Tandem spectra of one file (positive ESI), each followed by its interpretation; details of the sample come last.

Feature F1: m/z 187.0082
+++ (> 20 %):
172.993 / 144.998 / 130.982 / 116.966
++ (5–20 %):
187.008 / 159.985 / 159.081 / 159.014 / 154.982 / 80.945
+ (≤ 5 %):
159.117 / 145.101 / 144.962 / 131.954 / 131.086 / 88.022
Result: Precursor loses CH4O to 154.982, C2H2O to 144.998. No confident formula. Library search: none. It comes off at 567 s.

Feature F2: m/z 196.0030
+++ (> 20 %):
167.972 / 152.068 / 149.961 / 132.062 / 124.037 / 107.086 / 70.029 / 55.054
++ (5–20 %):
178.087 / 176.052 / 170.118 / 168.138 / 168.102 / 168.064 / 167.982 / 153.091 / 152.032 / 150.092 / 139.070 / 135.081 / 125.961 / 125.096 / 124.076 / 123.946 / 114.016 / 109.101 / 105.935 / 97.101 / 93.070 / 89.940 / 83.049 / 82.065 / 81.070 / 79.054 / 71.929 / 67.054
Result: Reads as iron adduct ion (FeC4H12O5+). This scan alone may not settle the call. Estimated probability 0.95. It comes off at 563 s.

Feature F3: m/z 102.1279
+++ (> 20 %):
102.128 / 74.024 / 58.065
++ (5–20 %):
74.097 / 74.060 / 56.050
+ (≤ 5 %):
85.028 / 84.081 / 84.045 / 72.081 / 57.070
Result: Ion C6H16N+, likely [M+H]+ of C6H15N; structure open. It comes off at 568 s.

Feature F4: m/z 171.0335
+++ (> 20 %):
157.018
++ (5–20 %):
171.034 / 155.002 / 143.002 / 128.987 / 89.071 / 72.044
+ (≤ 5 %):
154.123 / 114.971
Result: Reads as calcium adduct ion (CaC7H10NNa+). Estimated probability 0.72. It comes off at 570 s.

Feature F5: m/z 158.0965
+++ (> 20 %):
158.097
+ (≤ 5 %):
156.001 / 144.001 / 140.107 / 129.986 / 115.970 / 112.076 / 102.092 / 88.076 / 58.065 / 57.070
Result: Ion formula probably C11H12N+. This ion alone may not settle the call. It comes off at 565 s.

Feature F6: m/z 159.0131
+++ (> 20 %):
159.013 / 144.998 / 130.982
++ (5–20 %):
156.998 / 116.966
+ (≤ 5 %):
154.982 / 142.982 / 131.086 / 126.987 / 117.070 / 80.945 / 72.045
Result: Precursor loses C2H4 to 130.982, C3H6 to 116.966. No confident formula. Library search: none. It comes off at 571 s.

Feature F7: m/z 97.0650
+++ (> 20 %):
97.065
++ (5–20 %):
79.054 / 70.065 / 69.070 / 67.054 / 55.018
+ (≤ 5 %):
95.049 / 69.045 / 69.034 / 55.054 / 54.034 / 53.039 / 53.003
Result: Precursor loses H2O to 79.054, CO to 69.070, CH2O to 67.054, C3H6 to 55.018. Small ions: 95.049 C6H7O+, 79.054 C6H7+, 69.070 C5H9+, 69.045 C3H5N2+, 69.034 C4H5O+, 67.054 C5H7+, 55.054 C4H7+, 55.018 C3H3O+. No confident formula. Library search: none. It comes off at 566 s.

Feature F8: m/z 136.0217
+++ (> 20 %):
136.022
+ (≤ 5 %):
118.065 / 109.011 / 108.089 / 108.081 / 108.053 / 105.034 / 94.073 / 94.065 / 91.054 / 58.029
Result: Ion formula probably C7H6NS+. It comes off at 564 s.

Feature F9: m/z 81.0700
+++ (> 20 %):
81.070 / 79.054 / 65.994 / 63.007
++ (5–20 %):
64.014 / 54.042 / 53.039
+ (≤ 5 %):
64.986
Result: The ion is C6H9+. This ion alone may not settle the call. It comes off at 570 s.

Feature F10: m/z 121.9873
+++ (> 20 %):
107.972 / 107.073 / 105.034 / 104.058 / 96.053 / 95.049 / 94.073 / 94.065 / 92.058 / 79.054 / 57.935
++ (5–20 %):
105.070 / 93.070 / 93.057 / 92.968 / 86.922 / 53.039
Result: No confident formula. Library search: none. It comes off at 561 s.

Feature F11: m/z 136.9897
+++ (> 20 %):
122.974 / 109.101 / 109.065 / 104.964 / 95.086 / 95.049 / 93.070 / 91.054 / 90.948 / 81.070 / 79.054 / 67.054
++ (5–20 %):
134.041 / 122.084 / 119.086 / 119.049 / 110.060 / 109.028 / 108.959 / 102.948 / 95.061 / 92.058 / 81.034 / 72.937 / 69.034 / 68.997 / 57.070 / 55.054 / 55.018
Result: Reads as iron adduct ion (FeC2H9O3+). This scan alone may not settle the call. Estimated probability 0.95. It comes off at 566 s.

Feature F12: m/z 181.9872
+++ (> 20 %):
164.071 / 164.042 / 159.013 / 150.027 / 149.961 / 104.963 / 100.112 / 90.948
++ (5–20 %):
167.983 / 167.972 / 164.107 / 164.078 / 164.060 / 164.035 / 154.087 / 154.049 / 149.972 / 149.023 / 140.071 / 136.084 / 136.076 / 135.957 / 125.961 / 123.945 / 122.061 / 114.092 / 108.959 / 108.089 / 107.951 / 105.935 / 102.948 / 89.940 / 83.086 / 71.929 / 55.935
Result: Likely inorganic or metal-containing ion. This scan alone may not settle the call. Estimated probability 0.78. It comes off at 570 s.

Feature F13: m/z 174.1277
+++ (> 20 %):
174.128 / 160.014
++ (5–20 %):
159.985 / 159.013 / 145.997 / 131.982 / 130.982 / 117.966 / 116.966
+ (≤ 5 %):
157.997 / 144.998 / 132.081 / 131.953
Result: Ion formula probably C12H16N+. This ion alone may not settle the call. Much of the strong signal is not assigned to this ion. It comes off at 569 s.

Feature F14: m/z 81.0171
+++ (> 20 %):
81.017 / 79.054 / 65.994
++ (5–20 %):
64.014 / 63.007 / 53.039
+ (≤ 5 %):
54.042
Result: Precursor loses H2O to 63.007. No confident formula. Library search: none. It comes off at 567 s.

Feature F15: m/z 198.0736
+++ (> 20 %):
198.077 [C9H12NO4+ precursor] / 180.064 / 140.073 / 85.065 [C5H9O+ (loss of C4H3NO3)]
++ (5–20 %):
181.067 / 180.102 / 179.994 / 170.081 [C8H12NO3+ (loss of CO)] / 152.070 [C8H10NO2+ (loss of CH2O2)] / 142.073 / 83.086 [C6H11+ (loss of C3HNO4)] / 67.054 [C5H7+ (loss of C4H5NO4)] / 57.070 [C4H9+ (loss of C5H3NO4)]
+ (≤ 5 %):
165.978 / 163.149 / 140.182 / 124.076 [C7H10NO+ (loss of C2H2O3)] / 107.086 / 100.076 [C5H10NO+ (loss of C4H2O3)]
Result: Ion formula probably C9H12NO4+. Estimated probability 0.88. It comes off at 562 s.

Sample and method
Acquired on: Q Exactive HF
Setting: river, Luxembourg monitoring
Material: river surface water
Extract: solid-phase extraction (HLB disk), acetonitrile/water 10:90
Method: LC-HRMS Q Exactive HF, positive mode
Study: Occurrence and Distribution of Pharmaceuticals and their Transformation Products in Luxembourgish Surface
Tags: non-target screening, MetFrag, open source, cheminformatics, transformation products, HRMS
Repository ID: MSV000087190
